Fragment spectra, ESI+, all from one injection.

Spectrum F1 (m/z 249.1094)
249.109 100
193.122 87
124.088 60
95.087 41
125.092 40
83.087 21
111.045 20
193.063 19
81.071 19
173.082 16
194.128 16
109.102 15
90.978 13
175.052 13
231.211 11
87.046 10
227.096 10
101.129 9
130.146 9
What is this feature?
By mass alone: 109.102 C8H13+, 95.087 C7H11+, 87.046 C4H7O2+, 83.087 C6H11+, 81.071 C6H9+. Retention time: 465 s.

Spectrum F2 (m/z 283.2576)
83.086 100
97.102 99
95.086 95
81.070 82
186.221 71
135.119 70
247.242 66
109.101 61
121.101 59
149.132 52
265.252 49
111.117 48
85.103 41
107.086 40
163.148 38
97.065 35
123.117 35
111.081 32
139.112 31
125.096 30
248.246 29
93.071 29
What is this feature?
By mass alone: 83.086 C6H11+, 81.070 C6H9+. Retention time: 470 s.

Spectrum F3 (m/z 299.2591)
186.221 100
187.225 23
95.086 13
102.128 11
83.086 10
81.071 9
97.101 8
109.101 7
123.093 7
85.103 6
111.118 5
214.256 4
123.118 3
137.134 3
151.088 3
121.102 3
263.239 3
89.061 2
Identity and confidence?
Tentative composition C18H35O3+. This scan alone may not settle the call. Retention time: 480 s.

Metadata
Species: Homo sapiens
Acquired on: Q Exactive
Preparation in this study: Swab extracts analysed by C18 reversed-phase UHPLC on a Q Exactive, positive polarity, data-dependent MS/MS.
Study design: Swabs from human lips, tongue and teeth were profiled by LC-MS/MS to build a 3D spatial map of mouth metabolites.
Method: C18 RP-UHPLC, Q Exactive, positive mode
Material: mouth swab
Data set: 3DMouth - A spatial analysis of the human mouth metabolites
